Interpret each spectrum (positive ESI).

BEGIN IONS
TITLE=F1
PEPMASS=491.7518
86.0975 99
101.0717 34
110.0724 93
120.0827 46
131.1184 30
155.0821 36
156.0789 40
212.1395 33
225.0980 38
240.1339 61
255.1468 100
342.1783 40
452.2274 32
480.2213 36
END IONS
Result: Low-mass fragments fit 101.0717 C4H9N2O+, 86.0975 C5H12N+. Formula: undetermined. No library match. Retention 2.8 min.

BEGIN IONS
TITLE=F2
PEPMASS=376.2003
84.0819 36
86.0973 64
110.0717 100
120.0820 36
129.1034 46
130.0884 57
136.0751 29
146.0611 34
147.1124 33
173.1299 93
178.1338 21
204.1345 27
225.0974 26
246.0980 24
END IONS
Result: Low-mass fragments fit 147.1124 C6H15N2O2+, 120.0820 C8H10N+, 86.0973 C5H12N+, 84.0819 C5H10N+. Formula: undetermined. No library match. Retention 2.8 min.

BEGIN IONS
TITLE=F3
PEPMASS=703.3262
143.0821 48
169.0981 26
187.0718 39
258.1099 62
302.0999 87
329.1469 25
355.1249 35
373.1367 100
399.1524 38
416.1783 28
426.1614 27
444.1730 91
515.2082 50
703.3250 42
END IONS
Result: Ion C28H47N8O13+, likely [M+H]+ of C28H46N8O13; structure open. Likely class: Polypeptides. (p = 0.87). Retention 2.8 min.
Annotated peaks: 143.0821 C6H11N2O2+ | 169.0981 C8H13N2O2+ | 187.0718 C7H11N2O4+ | 703.3250 C28H47N8O13+ precursor

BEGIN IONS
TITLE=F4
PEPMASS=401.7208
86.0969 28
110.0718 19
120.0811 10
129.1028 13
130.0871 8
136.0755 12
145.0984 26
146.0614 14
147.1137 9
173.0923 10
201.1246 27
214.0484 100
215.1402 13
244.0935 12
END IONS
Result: Low-mass fragments fit 120.0811 C8H10N+, 86.0969 C5H12N+. Formula: undetermined. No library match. Retention 2.8 min.

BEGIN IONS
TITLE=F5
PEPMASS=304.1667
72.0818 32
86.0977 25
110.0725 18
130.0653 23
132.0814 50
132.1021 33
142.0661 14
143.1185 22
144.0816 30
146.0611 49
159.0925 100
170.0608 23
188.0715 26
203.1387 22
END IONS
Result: Tentatively Val-trp, CC(C)C(N)C(=O)NC(Cc1c[nH]c2ccccc12)C(=O)O or a related isomer (C16H21N3O3, [M+H]+). (p = 0.57). Retention 2.9 min.
Annotated peaks: 72.0818 C4H10N+ | 86.0977 C5H12N+ | 110.0725 C5H8N3+ | 130.0653 C9H8N+ | 132.0814 C9H10N+ | 132.1021 C6H14NO2+ | 142.0661 C10H8N+ | 143.1185 C7H15N2O+ | 144.0816 C10H10N+ | 146.0611 C9H8NO+ | 159.0925 C10H11N2+ | 170.0608 C11H8NO+ | 188.0715 C11H10NO2+
Structure candidates for C16H21N3O3 [M+H]+, most likely first: Val-trp, CC(C)C(N)C(=O)NC(Cc1c[nH]c2ccccc12)C(=O)O (57%) | none of these (43%)

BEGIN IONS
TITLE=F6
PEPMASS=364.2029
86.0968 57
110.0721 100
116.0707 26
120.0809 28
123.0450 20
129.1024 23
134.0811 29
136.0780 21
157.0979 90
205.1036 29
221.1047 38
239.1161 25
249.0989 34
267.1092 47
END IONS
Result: Low-mass fragments fit 134.0811 C5H12NO3+, 120.0809 C8H10N+, 116.0707 C5H10NO2+, 86.0968 C5H12N+. Formula: undetermined. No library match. Retention 2.9 min.

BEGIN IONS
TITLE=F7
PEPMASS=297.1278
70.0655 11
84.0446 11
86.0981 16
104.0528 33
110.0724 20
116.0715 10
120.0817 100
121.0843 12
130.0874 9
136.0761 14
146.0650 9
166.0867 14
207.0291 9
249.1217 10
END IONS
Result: Likely H-Met-Phe-OH, CSCCC(N)C(=O)NC(Cc1ccccc1)C(=O)O or a close isomer (C14H20N2O3S, [M+H]+). Likely class: Carboxylic acids and derivatives. (p = 0.82). Retention 3.0 min.
Annotated peaks: 70.0655 C4H8N+ | 84.0446 C4H6NO+ | 86.0981 C5H12N+ | 104.0528 C4H10NS+ | 116.0715 C5H10NO2+ | 120.0817 C8H10N+ | 130.0874 C6H12NO2+ | 136.0761 C8H10NO+ | 146.0650 C6H12NOS+ | 166.0867 C9H12NO2+
Structure candidates for C14H20N2O3S [M+H]+, most likely first: H-Met-Phe-OH, CSCCC(N)C(=O)NC(Cc1ccccc1)C(=O)O (82%) | none of these (18%)

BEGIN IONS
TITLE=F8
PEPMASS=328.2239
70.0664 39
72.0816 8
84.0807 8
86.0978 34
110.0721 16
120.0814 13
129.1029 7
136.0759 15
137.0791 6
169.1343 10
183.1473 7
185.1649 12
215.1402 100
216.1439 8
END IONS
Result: Tentatively Ile-Pro-Val, CCC(C)C(N)C(=O)N1CCCC1C(=O)NC(C(=O)O)C(C)C or a related isomer (C16H29N3O4, [M+H]+). (p = 0.52). Retention 3.0 min.
Annotated peaks: 70.0664 C4H8N+ | 72.0816 C4H10N+ | 84.0807 C5H10N+ | 86.0978 C5H12N+ | 110.0721 C5H8N3+ | 120.0814 C8H10N+ | 129.1029 C6H13N2O+ | 136.0759 C8H10NO+ | 169.1343 C9H17N2O+ | 185.1649 C10H21N2O+ | 215.1402 C10H19N2O3+
Structure candidates for C16H29N3O4 [M+H]+, most likely first: Leu-Pro-Val, CC(C)CC(N)C(=O)N1CCCC1C(=O)NC(C(=O)O)C(C)C (27%) | Ile-Pro-Val, CCC(C)C(N)C(=O)N1CCCC1C(=O)NC(C(=O)O)C(C)C (23%) | none of these (50%)

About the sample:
Source: Mus musculus
MS platform: maXis
Study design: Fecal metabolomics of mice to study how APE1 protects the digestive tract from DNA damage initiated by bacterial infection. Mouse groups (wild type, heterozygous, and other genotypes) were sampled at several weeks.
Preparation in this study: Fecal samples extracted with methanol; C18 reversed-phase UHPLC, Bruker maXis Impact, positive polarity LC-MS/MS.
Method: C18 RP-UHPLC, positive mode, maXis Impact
Material: feces
Extract: methanol
Data set: SEED Mouse Fecal
Tags: mouse, fecal, SEED
